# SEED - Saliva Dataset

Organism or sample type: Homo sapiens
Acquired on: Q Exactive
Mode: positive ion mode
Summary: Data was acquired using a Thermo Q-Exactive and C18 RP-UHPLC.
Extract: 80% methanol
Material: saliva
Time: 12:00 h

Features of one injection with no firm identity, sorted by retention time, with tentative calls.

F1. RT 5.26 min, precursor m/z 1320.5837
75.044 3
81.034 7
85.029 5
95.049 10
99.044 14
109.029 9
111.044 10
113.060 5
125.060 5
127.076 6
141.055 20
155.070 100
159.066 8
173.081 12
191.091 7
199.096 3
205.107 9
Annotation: Fragments with one fitting formula: 155.070 C8H11O3+, 141.055 C7H9O3+, 127.076 C7H11O2+, 125.060 C7H9O2+, 113.060 C6H9O2+, 111.044 C6H7O2+, 109.029 C6H5O2+, 99.044 C5H7O2+, 95.049 C6H7O+, 85.029 C4H5O2+, 81.034 C5H5O+.

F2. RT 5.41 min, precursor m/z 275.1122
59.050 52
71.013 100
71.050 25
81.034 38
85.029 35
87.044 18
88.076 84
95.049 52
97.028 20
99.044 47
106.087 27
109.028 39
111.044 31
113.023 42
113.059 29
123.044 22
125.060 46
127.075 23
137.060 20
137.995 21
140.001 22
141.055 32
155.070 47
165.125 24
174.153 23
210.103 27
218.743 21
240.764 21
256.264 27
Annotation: Tentative composition C12H19O7+. Estimated probability 0.63.
Fragment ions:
- 155.070 C8H11O3+
- 141.055 C7H9O3+
- 137.060 C8H9O2+
- 127.075 C7H11O2+
- 125.060 C7H9O2+
- 123.044 C7H7O2+
- 113.059 C6H9O2+
- 113.023 C5H5O3+
- 111.044 C6H7O2+
- 109.028 C6H5O2+
- 99.044 C5H7O2+
- 97.028 C5H5O2+
- 95.049 C6H7O+
- 87.044 C4H7O2+
- 85.029 C4H5O2+
- 81.034 C5H5O+
- 71.050 C4H7O+
- 71.013 C3H3O2+
- 59.050 C3H7O+

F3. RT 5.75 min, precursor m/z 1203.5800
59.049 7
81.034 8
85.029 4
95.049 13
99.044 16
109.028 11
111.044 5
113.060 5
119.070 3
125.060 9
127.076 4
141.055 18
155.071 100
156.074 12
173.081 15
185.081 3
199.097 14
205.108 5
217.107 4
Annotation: Tentative composition C58H91O26+. Estimated probability 0.83.
Fragment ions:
- 205.108 C9H17O5+
- 199.097 C10H15O4+
- 173.081 C8H13O4+
- 155.071 C8H11O3+
- 141.055 C7H9O3+
- 125.060 C7H9O2+
- 113.060 C6H9O2+
- 111.044 C6H7O2+
- 109.028 C6H5O2+
- 99.044 C5H7O2+
- 95.049 C6H7O+
- 81.034 C5H5O+
- 59.049 C3H7O+
Possible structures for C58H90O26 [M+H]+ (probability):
- Soyasaponin Ae, CC(=O)OC1COC(OC2C(O)COC(OC3C(O)C(C)(C)CC4C5=CCC6C7(C)CCC(OC8OC(C(=O)O)C(O)C(O)C8OC8OC(CO)C(O)C(O)C8O)C(C)(CO)C7CCC6(C)C5(C)CCC43C)C2O)C(OC(C)=O)C1OC(C)=O, p=0.14
- COCC1OC(OC2C(COC)OC(OC3C(COC)OC(OC4C(COCc5ccccc5)OC(C)C(OC)C4OC)C(OC)C3OC)C(OC)C2OC)C(OC)C(OC)C1OC1OC(COC(=O)c2ccccc2)C(O)C(OC)C1OC, p=0.04
- other, p=0.82

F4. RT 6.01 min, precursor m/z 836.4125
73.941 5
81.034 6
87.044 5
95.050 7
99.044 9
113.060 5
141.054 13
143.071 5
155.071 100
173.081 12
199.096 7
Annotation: Fragments with one fitting formula: 155.071 C8H11O3+, 143.071 C7H11O3+, 113.060 C6H9O2+, 99.044 C5H7O2+, 95.050 C6H7O+, 87.044 C4H7O2+, 81.034 C5H5O+.

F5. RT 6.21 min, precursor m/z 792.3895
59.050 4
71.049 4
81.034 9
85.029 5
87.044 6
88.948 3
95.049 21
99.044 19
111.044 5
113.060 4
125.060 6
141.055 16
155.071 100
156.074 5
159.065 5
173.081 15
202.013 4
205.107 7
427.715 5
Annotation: Fragments with one fitting formula: 155.071 C8H11O3+, 141.055 C7H9O3+, 125.060 C7H9O2+, 111.044 C6H7O2+, 99.044 C5H7O2+, 95.049 C6H7O+, 87.044 C4H7O2+, 81.034 C5H5O+.

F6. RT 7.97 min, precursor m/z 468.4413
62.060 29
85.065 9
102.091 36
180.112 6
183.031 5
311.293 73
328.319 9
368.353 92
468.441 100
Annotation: Tentatively CCCCCCCCCCCCCCCCCC(=O)OCCN1C(C)(C)CC(O)CC1(C)C or a related isomer (C29H57NO3, [M+H]+). Class: Fatty Acyls. Estimated probability 0.51.
Fragment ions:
- 468.441 C29H58NO3+ precursor
- 368.353 C23H46NO2+
- 102.091 C5H12NO+
- 85.065 C5H9O+
- 62.060 C2H8NO+
Possible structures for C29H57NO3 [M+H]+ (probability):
- CCCCCCCCCCCCCCCCCC(=O)OCCN1C(C)(C)CC(O)CC1(C)C, p=0.51
- other, p=0.49

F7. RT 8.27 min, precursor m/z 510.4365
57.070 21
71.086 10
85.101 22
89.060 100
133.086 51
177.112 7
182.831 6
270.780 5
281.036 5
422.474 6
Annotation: Tentatively CCCCCCCCCCCCCCCOCCOCCOCCOCCOCCOCCO or a related isomer (C27H56O7, [M+NH4]+). Class: Organooxygen compounds. Estimated probability 0.64.
Fragment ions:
- 85.101 C6H13+
- 71.086 C5H11+
- 57.070 C4H9+
Possible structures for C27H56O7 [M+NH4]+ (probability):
- CCCCCCCCCCCCCCCOCCOCCOCCOCCOCCOCCO, p=0.64
- other, p=0.36

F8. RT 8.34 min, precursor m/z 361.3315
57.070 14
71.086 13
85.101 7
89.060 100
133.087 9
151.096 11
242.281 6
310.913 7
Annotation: Tentatively 2-[2-(2-pentadecoxyethoxy)ethoxy]ethanol, CCCCCCCCCCCCCCCOCCOCCOCCO or a related isomer (C21H44O4, [M+H]+). Class: Organooxygen compounds. Estimated probability 0.65.
Fragment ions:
- 151.096 C6H15O4+
- 85.101 C6H13+
- 71.086 C5H11+
- 57.070 C4H9+
Possible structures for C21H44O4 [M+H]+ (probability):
- 2-[2-(2-pentadecoxyethoxy)ethoxy]ethanol, CCCCCCCCCCCCCCCOCCOCCOCCO, p=0.65
- other, p=0.35

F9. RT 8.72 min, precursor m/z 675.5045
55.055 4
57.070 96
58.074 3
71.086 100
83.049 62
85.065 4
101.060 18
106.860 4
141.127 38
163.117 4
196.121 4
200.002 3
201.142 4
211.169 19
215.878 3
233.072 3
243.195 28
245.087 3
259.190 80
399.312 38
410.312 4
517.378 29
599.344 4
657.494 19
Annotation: Tentative composition C37H71O10+. Estimated probability 0.77.
Fragment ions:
- 657.494 C37H69O9+ (loss of H2O)
- 399.312 C23H43O5+
- 259.190 C14H27O4+
- 243.195 C14H27O3+
- 211.169 C13H23O2+
- 141.127 C9H17O+
- 101.060 C5H9O2+
- 83.049 C5H7O+
- 71.086 C5H11+
- 57.070 C4H9+
Possible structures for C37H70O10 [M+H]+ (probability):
- CCCCCCCCCCC(=O)OCC(CO)(COCC(CO)(CO)COC(=O)CCCCCCCC)COC(=O)CCCCCC, p=0.34
- CCCCCCCCC(=O)OCC(CO)(CO)COCC(CO)(COC(=O)CCCCCCCC)COC(=O)CCCCCCCC, p=0.09
- other, p=0.57

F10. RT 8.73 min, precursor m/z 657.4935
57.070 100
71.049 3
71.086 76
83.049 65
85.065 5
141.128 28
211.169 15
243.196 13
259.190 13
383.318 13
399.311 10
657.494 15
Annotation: Tentative composition C37H69O9+. This ion alone may not settle the call. Estimated probability 0.75.
Fragment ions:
- 657.494 C37H69O9+ precursor
- 399.311 C23H43O5+
- 259.190 C14H27O4+
- 243.196 C14H27O3+
- 211.169 C13H23O2+
- 141.128 C9H17O+
- 85.065 C5H9O+
- 83.049 C5H7O+
- 71.086 C5H11+
- 57.070 C4H9+

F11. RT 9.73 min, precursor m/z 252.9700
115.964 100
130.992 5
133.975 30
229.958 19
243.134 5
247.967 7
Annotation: Reads as inorganic or metal-containing ion. Estimated probability 0.80.

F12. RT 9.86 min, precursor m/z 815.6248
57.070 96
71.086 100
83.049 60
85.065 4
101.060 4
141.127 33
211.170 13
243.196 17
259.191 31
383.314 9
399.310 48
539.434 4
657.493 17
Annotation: Fragments with one fitting formula: 141.127 C9H17O+, 83.049 C5H7O+, 71.086 C5H11+, 57.070 C4H9+.

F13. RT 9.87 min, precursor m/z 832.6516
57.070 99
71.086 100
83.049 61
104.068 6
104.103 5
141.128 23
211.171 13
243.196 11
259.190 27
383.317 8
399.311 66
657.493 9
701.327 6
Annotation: Fragments with one fitting formula: 141.128 C9H17O+, 83.049 C5H7O+, 71.086 C5H11+, 57.070 C4H9+.

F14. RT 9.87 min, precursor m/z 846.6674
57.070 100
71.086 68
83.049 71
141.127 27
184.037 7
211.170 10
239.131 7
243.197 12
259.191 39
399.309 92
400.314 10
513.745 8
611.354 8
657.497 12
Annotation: Fragments with one fitting formula: 83.049 C5H7O+, 71.086 C5H11+, 57.070 C4H9+.

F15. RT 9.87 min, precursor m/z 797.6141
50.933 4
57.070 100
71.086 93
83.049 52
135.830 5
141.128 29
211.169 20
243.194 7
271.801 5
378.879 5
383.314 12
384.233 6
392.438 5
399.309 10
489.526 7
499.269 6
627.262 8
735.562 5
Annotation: Fragments with one fitting formula: 141.128 C9H17O+, 83.049 C5H7O+, 71.086 C5H11+, 57.070 C4H9+.

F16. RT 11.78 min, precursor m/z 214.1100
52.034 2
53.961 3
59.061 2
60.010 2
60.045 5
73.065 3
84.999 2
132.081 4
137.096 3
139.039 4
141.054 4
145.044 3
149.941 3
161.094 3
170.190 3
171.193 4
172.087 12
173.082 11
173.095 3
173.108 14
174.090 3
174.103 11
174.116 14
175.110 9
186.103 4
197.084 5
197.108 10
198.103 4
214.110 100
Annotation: Precursor loses NH3 to 197.084. Fragments with one fitting formula: 173.108 C11H13N2+, 172.087 C10H10N3+, 60.045 C2H6NO+, 59.061 C2H7N2+.

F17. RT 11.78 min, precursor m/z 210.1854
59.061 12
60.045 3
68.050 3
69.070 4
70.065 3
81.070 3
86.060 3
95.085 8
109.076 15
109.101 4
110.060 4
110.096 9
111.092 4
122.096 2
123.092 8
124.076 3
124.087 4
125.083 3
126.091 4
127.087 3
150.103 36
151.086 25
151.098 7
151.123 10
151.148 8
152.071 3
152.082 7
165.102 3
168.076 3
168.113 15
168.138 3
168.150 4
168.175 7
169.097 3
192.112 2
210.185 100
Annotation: Tentative composition C13H24NO+. A better scan would help confirm this.
